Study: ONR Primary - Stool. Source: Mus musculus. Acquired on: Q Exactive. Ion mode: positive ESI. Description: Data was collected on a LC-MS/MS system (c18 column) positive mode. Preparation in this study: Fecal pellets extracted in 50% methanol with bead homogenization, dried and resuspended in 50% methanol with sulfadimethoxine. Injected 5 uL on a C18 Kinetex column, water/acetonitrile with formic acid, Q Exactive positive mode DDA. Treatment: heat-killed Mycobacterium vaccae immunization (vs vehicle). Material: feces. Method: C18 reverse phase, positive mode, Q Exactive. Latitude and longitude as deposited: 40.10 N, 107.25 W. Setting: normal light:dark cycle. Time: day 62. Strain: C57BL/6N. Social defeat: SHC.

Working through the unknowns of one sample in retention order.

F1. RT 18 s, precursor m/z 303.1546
strong (>30%): 303.155 [precursor] 213.124 [C10H17N2O3+ (loss of C3H6O3)]
medium (5-30%): 123.092 [C7H11N2+] 84.081 [C5H10N+]
weak (<5%): 285.146 214.127 200.983 158.081 114.066 70.065 [C4H8N+]
Assignment: Ion formula probably C13H23N2O6+. This scan alone may not settle the call. (p = 0.70)

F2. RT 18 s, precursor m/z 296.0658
strong (>30%): 104.107 [C5H14NO+ choline] 84.081 [C5H10N+]
medium (5-30%): 296.065 [precursor] 278.088 236.993 [C5H11KO6P+ from *CCOP(=O)([O-])OCC(O)CO] 152.057 146.044 130.086 [C6H12NO2+] 116.071 [C5H10NO2+] 86.097 [C5H12N+]
Assignment: Likely Glycero-3-phosphocholine, C[N+](C)(C)CCOP(=O)([O-])OCC(O)CO (C8H20NO6P, [M+K]+). Class: Glycerophospholipids. This scan alone may not settle the call. (p = 0.87).
Ranked candidates for C8H20NO6P [M+K]+: 0.87 Glycero-3-phosphocholine, C[N+](C)(C)CCOP(=O)([O-])OCC(O)CO; 0.13 something else

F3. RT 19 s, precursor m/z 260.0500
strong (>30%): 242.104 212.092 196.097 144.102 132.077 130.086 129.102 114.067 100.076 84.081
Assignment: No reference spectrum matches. No formula scored well. By mass alone: 114.067 C4H8N3O+.

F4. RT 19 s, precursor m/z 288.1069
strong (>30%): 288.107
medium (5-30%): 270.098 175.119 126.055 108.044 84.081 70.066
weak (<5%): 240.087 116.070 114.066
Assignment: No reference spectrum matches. Candidate ion formulas, none certain: C12H18NO7+, score 0.83. Top candidate: [M+H]+ of C12H17NO7. Under C12H18NO7+: fragment formulas: 270.098 C12H16NO6+, 240.087 C11H14NO5+, 126.055 C6H8NO2+, 116.070 C5H10NO2+, 108.044 C6H6NO+, 84.081 C5H10N+, 70.066 C4H8N+. Mass differences fit C6H10O5 to 126.055, C6H12O6 to 108.044.

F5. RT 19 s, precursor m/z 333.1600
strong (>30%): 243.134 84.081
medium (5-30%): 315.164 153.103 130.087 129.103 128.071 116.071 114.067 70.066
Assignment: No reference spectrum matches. No formula scored well. By mass alone: 153.103 C8H13N2O+, 130.087 C6H12NO2+, 129.103 C6H13N2O+, 128.071 C6H10NO2+, 116.071 C5H10NO2+, 114.067 C4H8N3O+, 84.081 C5H10N+, 70.066 C4H8N+. Often a marker: 84.081 (lysine or pipecolate immonium), 70.066 (proline immonium); isomers are possible.

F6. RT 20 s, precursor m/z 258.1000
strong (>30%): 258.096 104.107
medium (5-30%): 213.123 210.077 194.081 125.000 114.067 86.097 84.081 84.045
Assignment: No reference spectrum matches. Candidate ion formulas, none certain: C10H17N3O3P+, score 0.13. By mass alone: 114.067 C4H8N3O+, 104.107 C5H14NO+, 86.097 C5H12N+, 84.081 C5H10N+, 84.045 C4H6NO+. Often a marker: 104.107 (choline); isomers are possible.

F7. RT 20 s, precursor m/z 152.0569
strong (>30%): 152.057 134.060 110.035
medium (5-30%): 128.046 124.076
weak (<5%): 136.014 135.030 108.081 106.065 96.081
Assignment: The ion is C5H6N5O+.

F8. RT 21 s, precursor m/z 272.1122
strong (>30%): 272.114 [precursor]
medium (5-30%): 254.101 227.139 224.091 [C11H14NO4+ (loss of CH4O2)] 208.095 126.055 [C6H8NO2+] 114.066 87.044 [C4H7O2+] 84.081 [C5H10N+] 70.066 [C4H8N+]
Assignment: Ion formula probably C12H18NO6+. Another ion of the same compound would help confirm this. (p = 0.87)

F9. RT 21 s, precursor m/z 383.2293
strong (>30%): 383.230 [precursor] 84.081 [C5H10N+]
medium (5-30%): 338.208 [C17H28N3O4+ (loss of CH3NO)] 320.196 [C17H26N3O3+ (loss of CH5NO2)] 254.149 239.111 191.118 [C11H15N2O+] 130.086 [C6H12NO2+] 110.072 [C5H8N3+] 104.053
Assignment: Ion C18H31N4O5+, likely [M+H]+ of C18H30N4O5; structure open. Class: Carboxylic acids and derivatives. (p = 0.89)

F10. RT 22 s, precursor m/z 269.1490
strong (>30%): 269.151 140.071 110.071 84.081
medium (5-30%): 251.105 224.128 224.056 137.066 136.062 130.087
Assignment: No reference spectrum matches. No formula scored well. Mass differences fit CH3NO to 224.128. By mass alone: 140.071 C7H10NO2+, 136.062 C5H6N5+, 130.087 C6H12NO2+, 110.071 C5H8N3+, 84.081 C5H10N+. Often a marker: 136.062 (protonated adenine), 110.071 (histidine immonium), 84.081 (lysine or pipecolate immonium); isomers are possible.

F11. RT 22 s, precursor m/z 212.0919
strong (>30%): 212.090 [precursor] 194.081 [C10H12NO3+ (loss of H2O)] 166.098 126.055 [C6H8NO2+ (loss of C4H6O2)] 108.044 [C6H6NO+] 87.044 [C4H7O2+]
medium (5-30%): 184.109 166.086 [C9H12NO2+ (loss of CH2O2)] 152.071 [C8H10NO2+ (loss of C2H4O2)] 70.066 [C4H8N+]
Assignment: Ion C10H14NO4+, likely [M+H]+ of C10H13NO4; structure open. (p = 0.78).
Ranked candidates for C10H13NO4 [M+H]+: 0.14 4-[2-formyl-5-(hydroxymethyl)pyrrol-1-yl]butanoic acid, O=Cc1ccc(CO)n1CCCC(=O)O; 0.86 something else

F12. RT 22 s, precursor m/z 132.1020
strong (>30%): 86.097 [C5H12N+ (loss of CH2O2)]
medium (5-30%): 132.102 [precursor] 123.079 112.022 87.026 86.060 [C4H8NO+ (loss of C2H6O)]
weak (<5%): 90.055 [C3H8NO2+ (loss of C3H6)] 81.045 72.937 61.011
Assignment: [M+H]+ of C6H13NO2; a weak lead is Leucine, CC(C)CC(N)C(=O)O or something close to it. Class: Carboxylic acids and derivatives. (p = 0.61).
Ranked candidates for C6H13NO2 [M+H]+: 0.61 Leucine, CC(C)CC(N)C(=O)O; 0.08 Isoleucine, CCC(C)C(N)C(=O)O; 0.31 something else

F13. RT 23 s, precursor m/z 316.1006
strong (>30%): 316.102 [precursor] 84.081 [C5H10N+]
medium (5-30%): 298.091 [C11H17NNaO7+ (loss of H2O)] 244.079 [C8H15NNaO6+ (loss of C3H4O2)] 226.069 [C8H13NNaO5+ (loss of C3H6O3)] 151.040 [C8H7O3+] 130.086 [C6H12NO2+] 128.070 [C6H10NO2+] 114.066 70.065 [C4H8N+]
Assignment: Likely N-Acetylmuramic Acid, CC(=O)NC1C(O)OC(CO)C(O)C1OC(C)C(=O)O (C11H19NO8, [M+Na]+). Class: Organooxygen compounds. (p = 0.75).
Ranked candidates for C11H19NO8 [M+Na]+: 0.86 N-Acetylmuramic Acid, CC(=O)NC1C(O)OC(CO)C(O)C1OC(C)C(=O)O; 0.14 something else

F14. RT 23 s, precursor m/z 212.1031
strong (>30%): 212.103 [precursor] 194.081 166.098 [C8H12N3O+ (loss of CH2O2)]
medium (5-30%): 184.110 166.086 152.071 [C8H10NO2+ (loss of CH4N2O)] 126.055 [C6H8NO2+ (loss of C3H6N2O)] 108.045 [C6H6NO+] 87.044 [C4H7O2+] 70.066 [C4H8N+]
Assignment: Ion formula probably C9H14N3O3+. (p = 0.78)

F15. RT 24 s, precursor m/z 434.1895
strong (>30%): 434.190 [precursor] 169.097 [C8H13N2O2+]
medium (5-30%): 416.180 [C17H30N5O3S2+ (loss of H2O)] 323.158 [C12H27N4O2S2+] 306.129 201.069 127.087 [C6H11N2O+] 112.112 [C7H14N+] 72.081 [C4H10N+] 70.065 [C4H8N+]
Assignment: Ion C17H32N5O4S2+, likely [M+H]+ of C17H31N5O4S2; structure open. Class: Carboxylic acids and derivatives. (p = 0.87)

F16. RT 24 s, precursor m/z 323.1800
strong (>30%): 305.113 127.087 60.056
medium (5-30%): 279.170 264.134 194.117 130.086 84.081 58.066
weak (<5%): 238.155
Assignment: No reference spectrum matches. No formula scored well. By mass alone: 130.086 C6H12NO2+, 127.087 C6H11N2O+, 84.081 C5H10N+, 58.066 C3H8N+. Often a marker: 84.081 (lysine or pipecolate immonium); isomers are possible.

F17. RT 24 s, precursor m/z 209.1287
strong (>30%): 209.129 [precursor] 123.092 [C7H11N2+ (loss of C4H6O2)] 87.044 [C4H7O2+]
medium (5-30%): 182.081 164.071 [C9H10NO2+ (loss of C2H7N)] 123.056 [C6H7N2O+ (loss of C5H10O)] 109.076 [C6H9N2+] 101.060 [C5H9O2+] 84.081 [C5H10N+] 55.055 [C4H7+]
Assignment: Ion formula probably C11H17N2O2+. (p = 0.78)

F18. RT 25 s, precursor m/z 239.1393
strong (>30%): 102.091 [C5H12NO+] 58.066 [C3H8N+]
medium (5-30%): 239.140 [precursor] 224.091 222.075 194.081 [C10H12NO3+ (loss of C2H7N)] 150.055 [C8H8NO2+ (loss of C4H11NO)] 140.034 [C6H6NO3+ (loss of C6H13N)] 84.081 [C5H10N+] 72.081 [C4H10N+]
Assignment: Ion C12H19N2O3+, likely [M+H]+ of C12H18N2O3; structure open. This scan alone may not settle the call. (p = 0.83)

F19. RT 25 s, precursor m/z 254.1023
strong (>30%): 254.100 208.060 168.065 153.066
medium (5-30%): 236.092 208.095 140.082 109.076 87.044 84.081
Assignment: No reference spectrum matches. No formula scored well. Mass differences fit H2O to 236.092, C2H6O to 208.060. By mass alone: 168.065 C8H10NO3+, 109.076 C6H9N2+, 87.044 C4H7O2+, 84.081 C5H10N+. Often a marker: 84.081 (lysine or pipecolate immonium); isomers are possible.

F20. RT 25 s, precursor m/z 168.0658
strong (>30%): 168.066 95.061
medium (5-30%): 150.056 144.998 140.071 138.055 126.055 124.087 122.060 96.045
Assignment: Ion formula probably C8H10NO3+.

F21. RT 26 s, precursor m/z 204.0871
strong (>30%): 204.086 [precursor] 186.058 158.118 138.056 [C7H8NO2+ (loss of CH6O3)] 126.055 [C6H8NO2+ (loss of C2H6O3)] 87.044 [C4H7O2+] 84.045 [C4H6NO+]
medium (5-30%): 144.066 [C6H10NO3+ (loss of C2H4O2)] 86.097 [C5H12N+] 84.081 [C5H10N+]
Assignment: The ion is C8H14NO5+. (p = 0.98).
Ranked candidates for C8H13NO5 [M+H]+: 0.06 N2-Acetyl-aminoadipate, CC(=O)NC(CCCC(=O)O)C(=O)O; 0.05 2-(propanoylamino)pentanedioic acid, CCC(=O)NC(CCC(=O)O)C(=O)O; 0.89 something else

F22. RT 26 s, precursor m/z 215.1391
strong (>30%): 215.139 [precursor]
medium (5-30%): 197.093 169.061 168.114 126.092 [C7H12NO+ (loss of C3H7NO2)] 116.071 [C5H10NO2+ (loss of C5H9NO)] 86.097 [C5H12N+] 84.081 [C5H10N+] 72.081 [C4H10N+] 70.065 [C4H8N+]
Assignment: Ion C10H19N2O3+, likely [M+H]+ of C10H18N2O3; structure open. Class: Carboxylic acids and derivatives. (p = 0.77).
Ranked candidates for C10H18N2O3 [M+H]+: 0.46 H-Pro-Val-OH, CC(C)C(NC(=O)C1CCCN1)C(=O)O; 0.54 something else

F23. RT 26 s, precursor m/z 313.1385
strong (>30%): 313.140 [precursor] 227.103 [C10H15N2O4+ (loss of C4H6O2)]
medium (5-30%): 141.066 [C6H9N2O2+] 87.044 [C4H7O2+] 84.081 [C5H10N+] 70.065 [C4H8N+]
weak (<5%): 295.132 295.094 135.882 112.075 [C6H10NO+]
Assignment: Ion formula probably C14H21N2O6+. (p = 0.64)

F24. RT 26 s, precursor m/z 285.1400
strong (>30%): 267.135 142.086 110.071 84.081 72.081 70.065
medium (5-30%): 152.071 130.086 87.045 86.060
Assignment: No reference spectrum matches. No formula scored well. By mass alone: 152.071 C8H10NO2+, 142.086 C7H12NO2+, 130.086 C6H12NO2+, 86.060 C4H8NO+, 84.081 C5H10N+, 72.081 C4H10N+, 70.065 C4H8N+. Often a marker: 84.081 (lysine or pipecolate immonium), 70.065 (proline immonium); isomers are possible.

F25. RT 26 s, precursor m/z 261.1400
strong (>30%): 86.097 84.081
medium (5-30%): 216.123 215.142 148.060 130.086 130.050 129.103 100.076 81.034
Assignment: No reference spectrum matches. No formula scored well. By mass alone: 130.086 C6H12NO2+, 129.103 C6H13N2O+, 100.076 C5H10NO+, 86.097 C5H12N+, 84.081 C5H10N+. Often a marker: 86.097 (leucine or isoleucine immonium), 84.081 (lysine or pipecolate immonium); isomers are possible.

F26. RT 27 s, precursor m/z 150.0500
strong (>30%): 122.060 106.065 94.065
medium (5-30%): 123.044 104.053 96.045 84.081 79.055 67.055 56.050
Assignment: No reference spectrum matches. No formula scored well. By mass alone: 79.055 C6H7+.

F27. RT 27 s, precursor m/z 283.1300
strong (>30%): 283.130 [precursor] 70.065 [C4H8N+]
medium (5-30%): 182.081 [C9H12NO3+] 136.076 [C8H10NO+] 136.062 130.087 [C6H12NO2+] 87.044 [C4H7O2+] 84.081 [C5H10N+] 74.060 [C3H8NO+] 72.081 [C4H10N+]
Assignment: Ion formula probably C13H19N2O5+. This scan alone may not settle the call. (p = 0.70)

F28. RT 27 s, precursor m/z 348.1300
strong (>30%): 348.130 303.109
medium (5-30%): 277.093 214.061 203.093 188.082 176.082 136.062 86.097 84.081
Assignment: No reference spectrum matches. Candidate ion formulas, none certain: C15H18N5O5+, score 0.46. Mass differences fit CH3NO to 303.109. By mass alone: 136.062 C5H6N5+, 86.097 C5H12N+, 84.081 C5H10N+. Often a marker: 136.062 (protonated adenine), 86.097 (leucine or isoleucine immonium), 84.081 (lysine or pipecolate immonium); isomers are possible.

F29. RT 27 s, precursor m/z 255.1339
strong (>30%): 255.135 [precursor] 84.081 [C5H10N+]
medium (5-30%): 238.071 196.072 169.097 [C8H13N2O2+ (loss of C4H6O2)] 150.103 130.087 [C6H12NO2+] 126.055 [C6H8NO2+] 87.044 [C4H7O2+] 83.061 [C4H7N2+]
Assignment: Ion C12H19N2O4+, likely [M+H]+ of C12H18N2O4; structure open. Class: Carboxylic acids and derivatives. (p = 0.72).
Ranked candidates for C12H18N2O4 [M+H]+: 0.14 Pyridosine, Cc1cc(=O)c(O)cn1CCCCC(N)C(=O)O; 0.86 something else

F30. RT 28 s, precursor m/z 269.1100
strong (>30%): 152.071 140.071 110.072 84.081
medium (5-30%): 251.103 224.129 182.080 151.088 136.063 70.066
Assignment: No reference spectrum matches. No formula scored well. By mass alone: 140.071 C7H10NO2+, 84.081 C5H10N+, 70.066 C4H8N+. Often a marker: 84.081 (lysine or pipecolate immonium), 70.066 (proline immonium); isomers are possible.
